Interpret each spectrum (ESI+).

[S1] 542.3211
main peaks	184.0739 [C5H15NO4P+], 542.3228 [C28H49NO7P+ (precursor)]
other peaks	125.0002 [C2H6O4P+], 126.0233, 184.0365, 330.1710, 498.4900, 502.9066, 505.3254, 506.2901, 524.3049, 525.3126, 539.3190, 540.2968
Annotation: Tentative composition C28H49NO7P+. This scan alone may not settle the call. Elutes at 6.6 min.

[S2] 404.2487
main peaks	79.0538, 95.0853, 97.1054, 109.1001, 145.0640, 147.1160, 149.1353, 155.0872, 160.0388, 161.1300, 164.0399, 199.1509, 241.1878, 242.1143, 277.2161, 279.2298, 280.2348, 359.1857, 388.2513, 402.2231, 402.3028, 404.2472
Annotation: Fragments with one fitting formula: 95.0853 C7H11+, 79.0538 C6H7+. Formula: undetermined. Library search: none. Elutes at 6.4 min.

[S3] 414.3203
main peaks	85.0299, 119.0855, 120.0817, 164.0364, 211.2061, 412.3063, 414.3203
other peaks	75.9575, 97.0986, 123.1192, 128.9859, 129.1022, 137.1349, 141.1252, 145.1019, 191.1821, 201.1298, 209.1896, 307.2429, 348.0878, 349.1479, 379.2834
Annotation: Tentative composition C23H44NO5+. Elutes at 6.8 min.

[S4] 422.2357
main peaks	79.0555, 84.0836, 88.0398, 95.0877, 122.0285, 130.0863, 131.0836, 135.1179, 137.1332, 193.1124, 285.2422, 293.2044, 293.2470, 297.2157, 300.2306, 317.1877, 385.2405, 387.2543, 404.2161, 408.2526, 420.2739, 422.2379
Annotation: Fragments with one fitting formula: 137.1332 C10H17+, 130.0863 C6H12NO2+, 88.0398 C3H6NO2+. Formula: undetermined. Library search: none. Elutes at 6.5 min.

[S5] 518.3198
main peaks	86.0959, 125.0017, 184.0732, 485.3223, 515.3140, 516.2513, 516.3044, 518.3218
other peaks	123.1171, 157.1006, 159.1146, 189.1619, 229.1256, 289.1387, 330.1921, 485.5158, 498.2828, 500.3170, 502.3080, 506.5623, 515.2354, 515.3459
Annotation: Fragments with one fitting formula: 157.1006 C12H13+, 123.1171 C9H15+, 86.0959 C5H12N+. Formula: undetermined. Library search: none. Elutes at 6.6 min.

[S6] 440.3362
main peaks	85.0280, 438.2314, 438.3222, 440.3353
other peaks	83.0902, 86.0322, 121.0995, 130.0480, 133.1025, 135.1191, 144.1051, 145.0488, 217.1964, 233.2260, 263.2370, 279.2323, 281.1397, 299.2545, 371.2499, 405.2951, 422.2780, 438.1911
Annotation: Tentative composition C25H46NO5+. Elutes at 6.8 min.

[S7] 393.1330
main peaks	107.0482 [C7H7O+], 167.0359, 179.0336 [C9H7O4+], 180.0348, 197.0468, 287.0916 [C16H15O5+], 299.0910 [C17H15O5+ (loss of C6H6O)], 300.0979
other peaks	110.0734, 121.0274, 147.0475, 149.0206, 162.1146, 179.0101, 263.1337, 270.1891, 321.1706, 371.1630, 377.2370, 391.1473, 391.1988, 391.2764
Annotation: C23H21O6+; most likely C23H20O6 as [M+H]+. No structure assigned. This scan alone may not settle the call. Elutes at 6.3 min.
Candidates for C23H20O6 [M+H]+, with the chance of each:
  COc1cc(O)c(Cc2ccccc2O)c(O)c1C(=O)C=Cc1ccc(O)cc1, p=0.31
  COc1cc(O)c(Cc2cccc(O)c2O)c(O)c1C(=O)C=Cc1ccccc1, p=0.06
  Methylphelligrin B, COc1cc(O)c2c(c1Cc1ccccc1O)OC(c1ccc(O)cc1)CC2=O, p=0.03
  COc1cc(O)c(Cc2c(O)cccc2O)c(O)c1C(=O)C=Cc1ccccc1, p=0.03
  other, p=0.57

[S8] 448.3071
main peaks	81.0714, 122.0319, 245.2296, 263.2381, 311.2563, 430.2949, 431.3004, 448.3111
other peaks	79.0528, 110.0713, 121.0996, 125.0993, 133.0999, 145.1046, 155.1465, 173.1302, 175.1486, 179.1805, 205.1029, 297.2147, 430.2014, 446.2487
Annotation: Tentative composition C23H46NO5S+. This scan alone may not settle the call. Elutes at 6.7 min.

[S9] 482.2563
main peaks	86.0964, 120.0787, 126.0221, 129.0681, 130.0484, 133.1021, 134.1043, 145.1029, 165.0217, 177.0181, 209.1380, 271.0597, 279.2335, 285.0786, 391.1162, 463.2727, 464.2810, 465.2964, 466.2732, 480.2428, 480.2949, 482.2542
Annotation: Tentative composition C23H41NNaO6S+. This ion alone may not settle the call. Elutes at 6.8 min.

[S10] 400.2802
main peaks	133.0614 [C4H9N2O3+], 173.0581 [C9H7N3O+•]
other peaks	87.0549 [C3H7N2O+], 102.0557 [C4H8NO2+], 116.0343 [C4H6NO3+], 133.1015 [C10H13+], 134.0637, 165.0963, 172.0738, 204.1814, 208.0352, 211.2096, 215.1778, 243.2169, 253.2056, 263.2117 [C16H27N2O+], 268.2288, 317.2531, 381.3151, 382.2005, 398.3010, 400.2783 [C20H38N3O5+ (precursor)]
Annotation: Tentatively CCCCCCCCCCCCCC(=O)NCC(=O)NC(CC(N)=O)C(=O)O or a related isomer (C20H37N3O5, [M+H]+). Elutes at 6.7 min.
Candidates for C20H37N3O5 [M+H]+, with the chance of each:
  CCCCCCCCCCCCCC(=O)NCC(=O)NC(CC(N)=O)C(=O)O, p=0.68
  other, p=0.32

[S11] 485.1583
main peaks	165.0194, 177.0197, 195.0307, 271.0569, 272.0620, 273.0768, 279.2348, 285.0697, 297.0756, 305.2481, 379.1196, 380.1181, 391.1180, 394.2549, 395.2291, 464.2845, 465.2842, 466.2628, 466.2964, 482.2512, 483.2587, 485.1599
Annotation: Composition C29H25O7+; not identified further. This scan alone may not settle the call. Elutes at 6.7 min.

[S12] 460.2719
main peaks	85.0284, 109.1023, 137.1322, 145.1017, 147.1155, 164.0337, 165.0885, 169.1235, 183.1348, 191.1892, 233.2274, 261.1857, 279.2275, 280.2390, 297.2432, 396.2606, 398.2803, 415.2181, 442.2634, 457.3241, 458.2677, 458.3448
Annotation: Tentative composition C23H42NO6S+. Elutes at 6.7 min.

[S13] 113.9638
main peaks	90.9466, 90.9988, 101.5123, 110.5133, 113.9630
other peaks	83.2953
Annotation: Likely inorganic or metal-containing ion. This scan alone may not settle the call. Elutes at 6.3 min.

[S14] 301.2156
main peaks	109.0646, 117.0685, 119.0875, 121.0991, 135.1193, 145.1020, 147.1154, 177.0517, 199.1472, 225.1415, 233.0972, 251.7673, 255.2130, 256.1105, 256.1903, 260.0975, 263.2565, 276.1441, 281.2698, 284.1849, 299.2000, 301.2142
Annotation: Fragments with one fitting formula: 145.1020 C11H13+. Formula: undetermined. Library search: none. Elutes at 6.3 min.

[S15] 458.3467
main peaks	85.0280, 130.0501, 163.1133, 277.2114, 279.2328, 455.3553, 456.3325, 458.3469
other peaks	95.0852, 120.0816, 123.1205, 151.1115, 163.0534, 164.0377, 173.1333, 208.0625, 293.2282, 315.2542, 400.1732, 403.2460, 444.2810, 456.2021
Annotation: Tentative formulas, best first: C25H48NO6+ (52% of fragment height). If C25H48NO6+: main product ions: 315.2542 C18H35O4+, 279.2328 C18H31O2+, 173.1333 C13H17+, 163.0534 C13H7+, 151.1115 C10H15O+, 130.0501 C5H8NO3+, 120.0816 C8H10N+, 95.0852 C7H11+, 85.0280 C4H5O2+. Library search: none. Elutes at 6.5 min.

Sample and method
Organism: Mus musculus
Acquired on: maXis
Study design: Mouse liver samples from models of steatohepatitis progressing to hepatocellular carcinoma (MUP-uPA diet model and STAM model) with different immune-deficient genotypes. Metabolomics compares genotypes against wild type.
Preparation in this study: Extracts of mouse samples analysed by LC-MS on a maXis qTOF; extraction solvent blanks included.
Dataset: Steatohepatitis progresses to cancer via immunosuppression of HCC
